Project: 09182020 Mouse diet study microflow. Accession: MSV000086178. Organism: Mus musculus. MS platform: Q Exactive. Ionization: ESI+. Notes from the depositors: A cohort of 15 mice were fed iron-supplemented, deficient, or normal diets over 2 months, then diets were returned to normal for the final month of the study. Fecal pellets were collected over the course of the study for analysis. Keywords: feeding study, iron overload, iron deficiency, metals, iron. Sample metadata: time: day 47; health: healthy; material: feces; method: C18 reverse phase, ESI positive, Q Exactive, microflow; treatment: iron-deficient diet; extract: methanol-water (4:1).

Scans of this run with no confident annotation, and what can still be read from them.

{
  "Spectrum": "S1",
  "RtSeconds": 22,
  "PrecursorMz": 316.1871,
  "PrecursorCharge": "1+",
  "ions": {"84.0448": [94, "C4H6NO+"], "84.0814": [309, "C5H10N+"], "86.0970": [999, "C5H12N+"], "100.0761": [109, "C5H10NO+"], "110.0717": [147, "C5H8N3+"], "116.0709": [575, "C5H10NO2+"], "120.0810": [78, "C8H10N+ (C6H16N2O5 lost)"], "129.1026": [145, "C6H13N2O+ (C8H13NO4 lost)"], "130.0864": [89, "C6H12NO2+ (C8H14N2O3 lost)"], "133.0319": 352, "156.0770": [72, "C6H10N3O2+ (C8H16O3 lost)"], "157.1336": [188, "C8H17N2O+ (C6H9NO4 lost)"], "171.1129": [100, "C8H15N2O2+ (C6H11NO3 lost)"], "171.1492": [124, "C9H19N2O+ (C5H7NO4 lost)"], "173.1287": [211, "C8H17N2O2+ (C6H9NO3 lost)"], "185.1286": [68, "C9H17N2O2+ (C5H9NO3 lost)"], "199.1075": [115, "C9H15N2O3+ (C5H11NO2 lost)"], "199.1449": [120, "C10H19N2O2+ (C4H7NO3 lost)"], "199.1805": [224, "C11H23N2O+ (C3H3NO4 lost)"], "201.1231": [79, "C9H17N2O3+ (C5H9NO2 lost)"], "215.1392": [228, "C10H19N2O3+ (C4H7NO2 lost)"], "217.1184": [853, "C9H17N2O4+ (C5H9NO lost)"], "227.1763": [78, "C12H23N2O2+ (C2H3NO3 lost)"], "252.0981": 76, "280.1913": 67, "299.1032": 216, "299.1598": [353, "C14H23N2O5+ (NH3 lost)"], "316.1880": [423, "C14H26N3O5+ (precursor)"]}
}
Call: Likely formula C14H25N3O5 ([M+H]+, ion C14H26N3O5+).
Ranked candidates for C14H25N3O5 [M+H]+: Thr-Val-Pro, CC(C)C(NC(=O)C(N)C(C)O)C(=O)N1CCCC1C(=O)O (0.12); something else (0.88)

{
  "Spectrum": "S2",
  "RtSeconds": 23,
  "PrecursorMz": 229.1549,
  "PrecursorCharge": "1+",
  "ions": {"84.0813": 27, "86.0607": 17, "86.0970": [533, "C5H12N+ (C6H9NO3 lost)"], "114.0553": 32, "116.0709": [999, "C5H10NO2+ (C6H11NO lost)"], "129.1023": 11, "133.0321": 15, "134.0355": 12, "183.0917": 51, "184.0969": [140, "C9H14NO3+ (C2H7N lost)"], "212.0918": 388, "229.1546": [210, "C11H21N2O3+ (precursor)"]}
}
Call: [M+H]+ of C11H20N2O3; a weak lead is H-Ile-Pro-OH, CCC(C)C(N)C(=O)N1CCCC1C(=O)O or something close to it. Class: Carboxylic acids and derivatives.

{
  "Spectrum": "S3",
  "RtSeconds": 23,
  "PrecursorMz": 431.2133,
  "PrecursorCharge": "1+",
  "ions": {"84.0451": 31, "84.0814": [69, "C5H10N+"], "86.0970": [999, "C5H12N+"], "110.0717": [49, "C5H8N3+"], "112.0397": 33, "116.0709": [428, "C5H10NO2+"], "120.0810": [84, "C8H10N+"], "129.0657": 19, "129.1026": [45, "C6H13N2O+"], "130.0502": 21, "130.0865": 33, "141.1022": [45, "C7H13N2O+"], "143.1182": 19, "157.0612": 21, "159.0920": 22, "169.0972": [52, "C8H13N2O2+"], "175.0716": [41, "C6H11N2O4+"], "185.0558": [61, "C7H9N2O4+"], "197.1288": 27, "203.0662": [73, "C7H11N2O5+"], "203.0825": 27, "229.1546": [78, "C11H21N2O3+"], "253.1173": 29, "270.1444": [58, "C12H20N3O4+ (C6H11NO4 lost)"], "271.1287": [43, "C12H19N2O5+ (C6H12N2O3 lost)"], "288.1526": 20, "298.1396": [189, "C13H20N3O5+ (C5H11NO3 lost)"], "316.1478": 38}
}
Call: Likely formula C18H30N4O8 ([M+H]+, ion C18H31N4O8+). A better scan would help confirm this.
Ranked candidates for C18H30N4O8 [M+H]+: CC(C)CC(NC(=O)C(CO)NC(=O)C(N)CC(=O)O)C(=O)N1CCCC1C(=O)O (in silico) (0.05); CCC(C)C(NC(=O)C(CO)NC(=O)C(N)CC(=O)O)C(=O)N1CCCC1C(=O)O (in silico) (0.05); CC(C)CC(NC(=O)C(CC(=O)O)NC(=O)C(N)CO)C(=O)N1CCCC1C(=O)O (in silico) (0.03); something else (0.87)

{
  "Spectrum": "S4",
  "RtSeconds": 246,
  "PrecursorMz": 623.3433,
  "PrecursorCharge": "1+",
  "ions": {"86.0971": [122, "C5H12N+"], "116.0713": [46, "C5H10NO2+"], "120.0806": [86, "C8H10N+"], "180.1022": [87, "C10H14NO2+"], "255.1116": 45, "299.1386": [404, "C17H19N2O3+"], "343.1669": [79, "C19H23N2O4+"], "344.1723": 55, "373.1772": [269, "C20H25N2O5+"], "466.1685": 54, "466.2339": [999, "C26H32N3O5+ (C8H15NO2 lost)"], "467.2426": [127, "C28H35O6+ (C6H12N4O lost)"], "499.2643": 99, "591.3177": [585, "C33H43N4O6+ (CH4O lost)"], "600.7000": 43}
}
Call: Likely formula C34H46N4O7 ([M+H]+, ion C34H47N4O7+). A better scan would help confirm this.

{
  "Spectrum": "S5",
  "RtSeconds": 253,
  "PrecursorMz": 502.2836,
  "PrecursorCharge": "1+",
  "ions": {"86.0971": [57, "C5H12N+"], "95.0859": [58, "C7H11+"], "109.1013": [63, "C8H13+"], "126.0222": [939, "C2H8NO3S+"], "133.1012": [56, "C10H13+"], "145.1012": [66, "C11H13+"], "147.1170": [73, "C11H15+"], "159.1167": [129, "C12H15+"], "161.1321": [104, "C12H17+"], "185.1327": [56, "C14H17+"], "187.1457": 58, "194.0814": [116, "C10H12NO3+"], "199.1480": [76, "C15H19+"], "209.1048": [613, "C11H15NO3+•"], "210.1124": [188, "C11H16NO3+"], "213.1638": [59, "C16H21+"], "279.2099": 71, "281.2265": 237, "295.2413": 96, "299.2370": [65, "C21H31O+"], "301.1554": 81, "305.2260": [149, "C23H29+ (C2H15NO7S lost)"], "323.2372": [422, "C23H31O+ (C2H13NO6S lost)"], "333.1809": 999, "341.2480": [160, "C23H33O2+ (C2H11NO5S lost)"], "345.1443": 439, "448.2516": [232, "C25H38NO4S+ (3 H2O lost)"], "466.2628": [389, "C25H40NO5S+ (2 H2O lost)"]}
}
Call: Likely formula C25H43NO7S ([M+H]+, ion C25H44NO7S+). Class: Steroids and steroid derivatives.
Ranked candidates for C25H43NO7S [M+H]+: CC(CC(=O)NCCS(=O)(=O)O)C1CCC2C3C(O)C(O)C4CC(O)CCC4(C)C3CCC12C (in silico) (0.17); CC12CCC(O)CC1CC(O)C1C2CC(O)C2(C)C(CCCC(=O)NCCS(=O)(=O)O)CCC12 (0.04); something else (0.79)

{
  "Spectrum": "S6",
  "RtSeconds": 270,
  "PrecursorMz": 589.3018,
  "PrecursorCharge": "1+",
  "ions": {"86.0970": 19, "121.0888": 18, "167.0936": 17, "195.0396": 17, "211.1227": 20, "255.1145": 19, "297.1235": [160, "C17H17N2O3+"], "299.1392": [87, "C17H19N2O3+"], "301.1546": 39, "333.1831": [155, "C21H23N3O+•"], "346.1912": [332, "C22H24N3O+"], "348.2070": [284, "C22H26N3O+"], "362.2223": 18, "386.1844": 22, "392.1953": [136, "C20H28N2O6+•"], "404.1967": 29, "405.2055": 66, "406.2126": [214, "C24H28N3O3+ (C9H13NO3 lost)"], "421.2358": [166, "C25H31N3O3+•"], "447.2165": [45, "C28H31O5+ (C5H10N4O lost)"], "450.2053": 17, "463.2042": 19, "464.2181": [999, "C26H30N3O5+ (C7H11NO lost)"], "465.2262": 397, "466.2354": 69, "531.9625": 15, "571.2925": 25, "589.3022": [638, "C33H41N4O6+ (precursor)"]}
}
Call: Likely formula C33H40N4O6 ([M+H]+, ion C33H41N4O6+). Class: Tetrapyrroles and derivatives.
Ranked candidates for C33H40N4O6 [M+H]+: CC=C1C(=CC2=NC(=Cc3[nH]c(CC4NC(=O)C(CC)=C4C)c(C)c3CCC(=O)O)C(CCC(=O)O)=C2C)NC(=O)C1C (in silico) (0.10); something else (0.90)

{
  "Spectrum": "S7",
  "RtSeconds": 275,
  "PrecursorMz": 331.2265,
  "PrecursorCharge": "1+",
  "ions": {"81.0706": [163, "C6H9+"], "93.0705": [183, "C7H9+"], "95.0860": [140, "C7H11+"], "105.0703": [210, "C8H9+"], "107.0859": [152, "C8H11+"], "109.1017": [175, "C8H13+"], "119.0858": [145, "C9H11+"], "121.1015": [140, "C9H13+"], "133.1013": [216, "C10H13+ (C11H18O3 lost)"], "135.1170": [211, "C10H15+ (C11H16O3 lost)"], "147.1168": [460, "C11H15+ (C10H16O3 lost)"], "149.1326": [243, "C11H17+ (C10H14O3 lost)"], "151.0755": [226, "C9H11O2+ (C12H20O lost)"], "159.1167": [183, "C12H15+ (C9H16O3 lost)"], "161.1326": [600, "C12H17+ (C9H14O3 lost)"], "163.0757": [242, "C10H11O2+ (C11H20O lost)"], "175.1482": [228, "C13H19+ (C8H12O3 lost)"], "185.1324": [155, "C14H17+ (C7H14O3 lost)"], "195.1015": [145, "C11H15O3+ (C10H16 lost)"], "203.1065": [165, "C13H15O2+ (C8H16O lost)"], "231.1387": [184, "C15H19O2+ (C6H12O lost)"], "255.2111": [152, "C19H27+ (C2H4O3 lost)"], "267.2096": 195, "285.1854": [260, "C19H25O2+ (C2H6O lost)"], "285.2213": [144, "C20H29O+ (CH2O2 lost)"], "295.2053": [174, "C21H27O+ (2 H2O lost)"], "313.2154": 656, "331.2272": [999, "C21H31O3+ (precursor)"]}
}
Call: The ion is C21H31O3+. Class: Steroids and steroid derivatives.

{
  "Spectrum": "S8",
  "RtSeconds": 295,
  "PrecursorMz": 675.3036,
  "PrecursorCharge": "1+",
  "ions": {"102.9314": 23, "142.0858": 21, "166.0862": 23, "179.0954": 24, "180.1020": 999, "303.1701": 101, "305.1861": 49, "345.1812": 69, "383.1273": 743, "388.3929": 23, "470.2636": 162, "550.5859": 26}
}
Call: Formula candidates: C39H44N2NaO7+ 0.14; C36H48KN2O8+ 0.10.

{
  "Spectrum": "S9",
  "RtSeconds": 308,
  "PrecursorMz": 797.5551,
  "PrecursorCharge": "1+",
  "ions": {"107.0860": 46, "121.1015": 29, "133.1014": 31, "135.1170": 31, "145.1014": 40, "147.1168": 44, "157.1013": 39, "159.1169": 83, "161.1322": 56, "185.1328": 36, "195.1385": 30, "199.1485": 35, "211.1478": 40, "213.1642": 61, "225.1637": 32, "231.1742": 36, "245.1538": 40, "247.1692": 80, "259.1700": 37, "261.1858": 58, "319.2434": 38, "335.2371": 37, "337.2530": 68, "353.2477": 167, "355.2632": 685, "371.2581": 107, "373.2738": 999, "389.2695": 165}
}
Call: Low-mass fragments fit 161.1322 C12H17+, 159.1169 C12H15+.

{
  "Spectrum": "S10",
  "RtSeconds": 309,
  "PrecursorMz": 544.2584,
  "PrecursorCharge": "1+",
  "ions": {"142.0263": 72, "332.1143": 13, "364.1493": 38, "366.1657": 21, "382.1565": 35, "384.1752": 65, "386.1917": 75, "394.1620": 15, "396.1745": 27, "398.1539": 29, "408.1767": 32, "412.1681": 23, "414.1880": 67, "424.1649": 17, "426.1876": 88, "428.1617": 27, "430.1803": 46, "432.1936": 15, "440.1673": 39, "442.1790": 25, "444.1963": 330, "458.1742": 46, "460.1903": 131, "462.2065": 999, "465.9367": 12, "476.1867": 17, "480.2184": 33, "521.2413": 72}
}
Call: No confident match or formula.

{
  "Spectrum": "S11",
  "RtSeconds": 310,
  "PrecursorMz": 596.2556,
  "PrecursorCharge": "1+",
  "ions": {"95.0857": [54, "C7H11+"], "105.0700": [41, "C8H9+"], "126.0222": [295, "C2H8NO3S+"], "143.0862": [44, "C11H11+"], "146.0600": [58, "C9H8NO+"], "157.1007": [42, "C12H13+"], "159.0913": 96, "159.1166": [90, "C12H15+"], "171.1163": [40, "C13H15+"], "180.1021": [346, "C10H14NO2+"], "181.1049": 137, "188.0705": [380, "C11H10NO2+"], "189.0744": 184, "199.1481": [95, "C15H19+"], "205.0974": 190, "206.1005": [122, "C12H16NS+"], "208.0640": [115, "C7H14NO4S+"], "209.1323": [159, "C16H17+"], "213.1634": [64, "C16H21+"], "227.1432": [100, "C16H19O+"], "241.1952": [55, "C18H25+"], "303.1710": 59, "304.1735": [82, "C18H26NOS+"], "319.2418": [230, "C24H31+"], "337.2527": [472, "C24H33O+"], "462.2670": 999, "480.2768": 69, "560.3564": 71}
}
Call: Ion formula probably C26H46NO10S2+. Class: Steroids and steroid derivatives. A better scan would help confirm this.

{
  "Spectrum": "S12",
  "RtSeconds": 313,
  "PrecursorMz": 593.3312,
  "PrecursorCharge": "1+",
  "ions": {"84.9013": 14, "124.0759": [62, "C7H10NO+"], "136.1120": [122, "C9H14N+"], "138.0911": 17, "164.0710": 14, "167.9963": 15, "168.0658": 23, "180.1019": [999, "C10H14NO2+"], "222.8841": 17, "244.1618": 14, "246.1131": 14, "259.1803": [105, "C16H23N2O+"], "299.1755": [105, "C18H23N2O2+"], "300.1840": 31, "301.1549": [155, "C17H21N2O3+"], "303.1702": [449, "C17H23N2O3+"], "343.1651": [52, "C19H23N2O4+"], "344.1734": [130, "C19H24N2O4+•"], "347.1612": [175, "C18H23N2O5+"], "428.1172": 18, "468.2489": [49, "C26H34N3O5+ (C7H11NO lost)"], "472.4144": 15, "593.3329": [43, "C33H45N4O6+ (precursor)"]}
}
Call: Tentatively Urobilinogen, CCC1=C(C)C(Cc2[nH]c(Cc3[nH]c(CC4NC(=O)C(C)=C4CC)c(C)c3CCC(=O)O)c(CCC(=O)O)c2C)NC1=O (C33H44N4O6, [M+H]+). Class: Tetrapyrroles and derivatives.
Ranked candidates for C33H44N4O6 [M+H]+: Urobilinogen, CCC1=C(C)C(Cc2[nH]c(Cc3[nH]c(CC4NC(=O)C(C)=C4CC)c(C)c3CCC(=O)O)c(CCC(=O)O)c2C)NC1=O (0.59); CCC1=C(C)C(Cc2[nH]c(Cc3[nH]c(CC4NC(=O)C(CC)=C4C)c(C)c3CCC(=O)O)c(CCC(=O)O)c2C)NC1=O (0.08); something else (0.33)

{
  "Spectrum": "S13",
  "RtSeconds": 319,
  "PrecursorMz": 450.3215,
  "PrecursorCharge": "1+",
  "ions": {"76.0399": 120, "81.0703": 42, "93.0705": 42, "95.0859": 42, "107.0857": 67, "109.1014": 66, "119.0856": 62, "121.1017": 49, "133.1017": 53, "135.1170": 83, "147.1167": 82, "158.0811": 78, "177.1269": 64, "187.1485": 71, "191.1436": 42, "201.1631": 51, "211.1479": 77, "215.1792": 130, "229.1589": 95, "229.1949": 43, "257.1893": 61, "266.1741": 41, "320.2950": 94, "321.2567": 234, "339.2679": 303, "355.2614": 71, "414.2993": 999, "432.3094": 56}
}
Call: The ion is C26H44NO5+.

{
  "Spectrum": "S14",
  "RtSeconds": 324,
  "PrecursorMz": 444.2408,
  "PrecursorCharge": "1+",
  "ions": {"81.0706": [65, "C6H9+"], "95.0860": [60, "C7H11+"], "107.0858": [55, "C8H11+"], "109.1014": [189, "C8H13+"], "119.0855": [55, "C9H11+"], "121.1014": [265, "C9H13+"], "126.0222": [345, "C2H8NO3S+"], "135.1171": [128, "C10H15+"], "149.0962": [144, "C10H13O+"], "149.1322": [139, "C11H17+"], "150.0996": 88, "159.1164": [59, "C12H15+"], "161.1325": [64, "C12H17+"], "163.1479": [61, "C12H19+"], "191.1432": [100, "C13H19O+"], "208.0637": [55, "C7H14NO4S+"], "250.1113": [84, "C10H20NO4S+ (C12H18O2 lost)"], "255.2107": [124, "C19H27+ (C3H11NO6S lost)"], "264.1259": [173, "C11H22NO4S+ (C11H16O2 lost)"], "273.2215": [171, "C19H29O+ (C3H9NO5S lost)"], "283.2047": 55, "301.2165": [134, "C20H29O2+ (C2H9NO4S lost)"], "302.1413": 63, "316.1578": [221, "C15H26NO4S+ (C7H12O2 lost)"], "328.1586": [73, "C16H26NO4S+ (C6H12O2 lost)"], "398.2364": [999, "C21H36NO4S+ (CH2O2 lost)"], "426.2270": 163, "444.2422": [97, "C22H38NO6S+ (precursor)"]}
}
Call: Likely formula C22H37NO6S ([M+H]+, ion C22H38NO6S+). Class: Prenol lipids.

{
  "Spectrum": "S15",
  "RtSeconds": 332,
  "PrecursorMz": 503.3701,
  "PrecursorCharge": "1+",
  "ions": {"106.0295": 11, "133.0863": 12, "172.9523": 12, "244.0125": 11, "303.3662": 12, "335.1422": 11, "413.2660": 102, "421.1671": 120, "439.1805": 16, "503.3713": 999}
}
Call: Ion formula probably C29H52NaO5+. Another ion of the same compound would help confirm this.

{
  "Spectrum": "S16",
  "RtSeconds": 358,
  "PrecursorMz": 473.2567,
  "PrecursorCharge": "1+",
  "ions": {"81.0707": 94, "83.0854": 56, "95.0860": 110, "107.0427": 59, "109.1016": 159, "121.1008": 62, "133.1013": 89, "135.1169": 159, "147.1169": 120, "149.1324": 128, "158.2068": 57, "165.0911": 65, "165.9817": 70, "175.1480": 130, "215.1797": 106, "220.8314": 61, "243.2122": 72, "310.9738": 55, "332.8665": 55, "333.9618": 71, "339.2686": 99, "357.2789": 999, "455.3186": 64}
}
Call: The ion is C24H41O7S+.

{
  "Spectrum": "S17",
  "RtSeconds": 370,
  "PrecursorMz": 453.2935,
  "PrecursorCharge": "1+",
  "ions": {"81.0705": [20, "C6H9+"], "93.0703": [12, "C7H9+"], "95.0861": [21, "C7H11+"], "101.0604": [16, "C5H9O2+"], "105.0705": [10, "C8H9+"], "107.0862": [17, "C8H11+"], "109.1014": [13, "C8H13+"], "110.0215": [16, "C3H5NNaO2+"], "110.0411": 10, "117.0705": [12, "C9H9+"], "127.8914": 10, "128.0321": [118, "C3H7NNaO3+"], "133.1012": [15, "C10H13+"], "135.1172": [19, "C10H15+"], "187.1489": [11, "C14H19+"], "190.9684": 10, "221.1546": [17, "C14H21O2+"], "243.1769": 10, "348.8299": 13, "366.2615": [141, "C19H37NNaO4+ (C3H5NO2 lost)"], "367.8450": 11, "417.3020": 19, "435.2838": [47, "C22H40N2NaO5+ (H2O lost)"], "453.2937": [999, "C22H42N2NaO6+ (precursor)"]}
}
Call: Ion formula probably C22H42N2NaO6+.

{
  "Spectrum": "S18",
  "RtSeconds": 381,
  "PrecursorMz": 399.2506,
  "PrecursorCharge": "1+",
  "ions": {"81.0701": [46, "C6H9+"], "83.0862": [297, "C6H11+"], "85.1018": [44, "C6H13+"], "95.0861": [100, "C7H11+"], "98.9846": [173, "H4O4P+"], "101.0967": [203, "C6H13O+ (*CCOCCCC)"], "105.0710": 46, "107.0854": [59, "C8H11+"], "109.1017": [111, "C8H13+"], "111.0838": 41, "121.1009": [70, "C9H13+"], "124.9993": [50, "C2H6O4P+"], "135.1169": [111, "C10H15+"], "143.0109": [164, "C2H8O5P+"], "147.1165": [69, "C11H15+"], "149.1325": [63, "C11H17+"], "175.1122": [270, "C12H15O+"], "175.1479": [113, "C13H19+"], "187.1483": [49, "C14H19+"], "199.0730": [999, "C6H16O5P+"], "203.1800": [86, "C15H23+ (C3H17O7P lost)"], "215.1794": [49, "C16H23+ (C2H17O7P lost)"], "243.2118": 58, "255.2118": 62, "299.1612": [489, "C12H28O6P+ (*OP(=O)(OCCOCCCC)OCCOCCCC)"], "360.0305": 108, "381.3539": 62, "399.2505": [113, "C18H40O7P+ (precursor)"]}
}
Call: Likely Tri(butoxyethyl)phosphate, CCCCOCCOP(=O)(OCCOCCCC)OCCOCCCC (C18H39O7P, [M+H]+).
Ranked candidates for C18H39O7P [M+H]+: Tri(butoxyethyl)phosphate, CCCCOCCOP(=O)(OCCOCCCC)OCCOCCCC (0.85); something else (0.15)

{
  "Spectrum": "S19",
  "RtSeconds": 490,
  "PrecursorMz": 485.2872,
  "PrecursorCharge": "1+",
  "ions": {"81.0705": [47, "C6H9+"], "83.0861": 39, "85.1018": 37, "95.0861": [66, "C7H11+"], "97.1017": 20, "98.9846": [45, "H4O4P+"], "109.1014": 21, "123.1172": 12, "155.0105": [109, "C3H8O5P+"], "203.0681": 27, "229.0481": 11, "313.2737": [999, "C19H37O3+ (C3H9O6P lost)"], "449.2690": 56, "467.3492": 38, "478.1415": 12}
}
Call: Probably LPG 16:0, C22H45O9P, as [M+H]+.
